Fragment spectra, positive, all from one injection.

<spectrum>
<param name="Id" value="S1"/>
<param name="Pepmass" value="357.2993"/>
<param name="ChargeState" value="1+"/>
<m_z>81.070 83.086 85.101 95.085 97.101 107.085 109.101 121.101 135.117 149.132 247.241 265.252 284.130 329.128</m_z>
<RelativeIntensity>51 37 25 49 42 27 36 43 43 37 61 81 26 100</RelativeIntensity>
<label>"C6H9+" "C6H11+" "C6H13+" "C7H11+" "C7H13+" "C8H11+" "C8H13+" "" "C10H15+" "C11H17+" "C18H31+" "C18H33O+" "" ""</label>
</spectrum>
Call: Ion C21H41O4+, likely [M+H]+ of C21H40O4; structure open. tR 6.7 min.

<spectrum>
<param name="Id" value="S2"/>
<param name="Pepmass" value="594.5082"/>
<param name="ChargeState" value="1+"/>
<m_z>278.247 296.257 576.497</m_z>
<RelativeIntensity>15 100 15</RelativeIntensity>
<label>"C18H32NO+" "C18H34NO2+" "C36H66NO4+"</label>
</spectrum>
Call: Tentatively the lipid Cer 36:3;O4 (C36H67NO5, [M+H]+). tR 6.7 min.

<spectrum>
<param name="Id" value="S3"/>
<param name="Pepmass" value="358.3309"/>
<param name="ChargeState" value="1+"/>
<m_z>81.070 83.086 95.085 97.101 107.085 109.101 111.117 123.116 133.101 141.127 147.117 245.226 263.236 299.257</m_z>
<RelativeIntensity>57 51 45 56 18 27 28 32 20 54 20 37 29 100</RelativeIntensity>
<label>"C6H9+" "C6H11+" "C7H11+" "C7H13+" "C8H11+" "C8H13+" "C8H15+" "" "C10H13+" "C9H17O+" "C11H15+" "C18H29+" "C18H31O+" "C18H35O3+"</label>
</spectrum>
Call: Ion C21H44NO3+, likely [M+NH4]+ of C21H40O3; structure open. tR 7.0 min.

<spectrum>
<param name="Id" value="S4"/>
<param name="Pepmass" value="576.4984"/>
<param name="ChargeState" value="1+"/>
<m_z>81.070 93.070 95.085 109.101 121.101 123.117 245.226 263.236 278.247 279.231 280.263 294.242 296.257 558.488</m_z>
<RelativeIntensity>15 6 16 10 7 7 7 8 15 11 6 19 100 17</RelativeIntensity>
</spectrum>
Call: Losses from the precursor: H2O to 558.488. Ranked ion formulas (unconfirmed): C36H66NO4+, score 0.89. Under C36H66NO4+: peaks explained: 558.488 C36H64NO3+, 296.257 C18H34NO2+, 294.242 C18H32NO2+, 280.263 C18H34NO+, 279.231 C18H31O2+, 278.247 C18H32NO+, 263.236 C18H31O+, 245.226 C18H29+, 109.101 C8H13+, 95.085 C7H11+, 93.070 C7H9+, 81.070 C6H9+. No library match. tR 7.2 min.

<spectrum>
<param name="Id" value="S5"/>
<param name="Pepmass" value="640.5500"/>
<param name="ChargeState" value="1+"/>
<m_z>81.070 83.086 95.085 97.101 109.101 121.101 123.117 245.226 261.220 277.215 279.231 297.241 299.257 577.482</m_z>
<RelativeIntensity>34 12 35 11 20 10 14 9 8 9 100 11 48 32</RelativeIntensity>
<label>"C6H9+" "C6H11+" "C7H11+" "C7H13+" "C8H13+" "" "" "C18H29+" "C18H29O+" "C18H29O2+" "C18H31O2+" "C18H33O3+" "C18H35O3+" "C36H65O5+"</label>
</spectrum>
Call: Tentative composition C38H74NO6+. tR 7.3 min.

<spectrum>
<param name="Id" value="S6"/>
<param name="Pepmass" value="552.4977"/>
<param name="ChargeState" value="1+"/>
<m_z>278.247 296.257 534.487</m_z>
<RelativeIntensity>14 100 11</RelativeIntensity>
<label>"C18H32NO+" "C18H34NO2+" "C34H64NO3+"</label>
</spectrum>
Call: The ion is C34H66NO4+. tR 7.3 min.

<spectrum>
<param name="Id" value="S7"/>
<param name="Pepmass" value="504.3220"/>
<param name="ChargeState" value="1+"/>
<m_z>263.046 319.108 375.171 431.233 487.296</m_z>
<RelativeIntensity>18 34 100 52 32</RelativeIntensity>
<label>"C13H12O4P+" "C17H20O4P+" "C21H28O4P+" "C25H36O4P+" "C29H44O4P+"</label>
</spectrum>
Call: [M+NH4]+ of C29H43O4P; best candidate, uncertain: CC(C)(C)c1cc2c(c(C(C)(C)C)c1)OP(=O)(O)Oc1c(cc(C(C)(C)C)cc1C(C)(C)C)C2. tR 7.5 min.
Possible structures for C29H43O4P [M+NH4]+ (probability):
- 0.63 CC(C)(C)c1cc2c(c(C(C)(C)C)c1)OP(=O)(O)Oc1c(cc(C(C)(C)C)cc1C(C)(C)C)C2
- 0.37 none of these

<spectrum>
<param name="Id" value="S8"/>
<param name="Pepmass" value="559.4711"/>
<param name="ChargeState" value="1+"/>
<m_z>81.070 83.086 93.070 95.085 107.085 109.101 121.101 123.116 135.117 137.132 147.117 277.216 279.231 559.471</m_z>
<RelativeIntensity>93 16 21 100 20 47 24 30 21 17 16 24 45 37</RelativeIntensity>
<label>"C6H9+" "C6H11+" "C7H9+" "C7H11+" "C8H11+" "C8H13+" "" "" "C10H15+" "C10H17+" "C11H15+" "C18H29O2+" "C18H31O2+" "C36H63O4+ (precursor)"</label>
</spectrum>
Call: Tentative composition C36H63O4+. tR 7.6 min.

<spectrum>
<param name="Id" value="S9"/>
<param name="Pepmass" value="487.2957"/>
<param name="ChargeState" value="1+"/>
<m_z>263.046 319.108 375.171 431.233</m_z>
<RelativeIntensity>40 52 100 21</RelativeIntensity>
<label>"C13H12O4P+" "C17H20O4P+" "C21H28O4P+" "C25H36O4P+"</label>
</spectrum>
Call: [M+H]+ of C29H43O4P; best candidate, uncertain: CC(C)(C)c1cc2c(c(C(C)(C)C)c1)OP(=O)(O)Oc1c(cc(C(C)(C)C)cc1C(C)(C)C)C2. tR 7.7 min.
Possible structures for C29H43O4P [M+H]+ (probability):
- 0.54 CC(C)(C)c1cc2c(c(C(C)(C)C)c1)OP(=O)(O)Oc1c(cc(C(C)(C)C)cc1C(C)(C)C)C2
- 0.04 CC(C)(C)c1ccc2c(C(C)(C)C)c1Cc1c(C(C)(C)C)ccc(c1C(C)(C)C)OP(=O)(O)O2
- 0.04 COP1(=O)Oc2c(cc(C(C)(C)C)cc2C(C)(C)C)-c2cc(C(C)(C)C)cc(C(C)(C)C)c2O1
- 0.04 CC(C)(C)c1cc2c(c(C(C)(C)C)c1)Cc1c(cc(C(C)(C)C)cc1C(C)(C)C)OP(=O)(O)O2
- 0.34 none of these

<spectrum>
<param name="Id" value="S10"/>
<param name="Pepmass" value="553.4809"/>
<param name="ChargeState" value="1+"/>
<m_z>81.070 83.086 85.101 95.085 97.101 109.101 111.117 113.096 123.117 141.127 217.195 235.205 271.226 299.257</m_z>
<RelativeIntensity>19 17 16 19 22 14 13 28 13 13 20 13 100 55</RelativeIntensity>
<label>"C6H9+" "C6H11+" "C6H13+" "C7H11+" "C7H13+" "C8H13+" "C8H15+" "C7H13O+" "" "C9H17O+" "C16H25+" "C16H27O+" "C16H31O3+" "C18H35O3+"</label>
</spectrum>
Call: Tentative composition C34H65O5+. tR 7.8 min.

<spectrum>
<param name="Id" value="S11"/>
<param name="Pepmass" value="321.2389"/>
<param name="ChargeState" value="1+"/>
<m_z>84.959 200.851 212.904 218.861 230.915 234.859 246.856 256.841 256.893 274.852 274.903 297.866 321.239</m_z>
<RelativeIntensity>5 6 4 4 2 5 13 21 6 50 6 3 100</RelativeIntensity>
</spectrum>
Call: The ion is C18H34NaO3+. This ion alone may not settle the call. tR 9.8 min.

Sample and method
Organism or sample type: Homo sapiens
MS platform: Q Exactive
Preparation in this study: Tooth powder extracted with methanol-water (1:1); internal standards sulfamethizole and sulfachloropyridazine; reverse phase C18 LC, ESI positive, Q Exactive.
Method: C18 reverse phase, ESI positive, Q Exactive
Material: tooth powder
Extract: methanol-water (1:1)
Clinical group: no disease reported
Study: phase2 1000 teeth
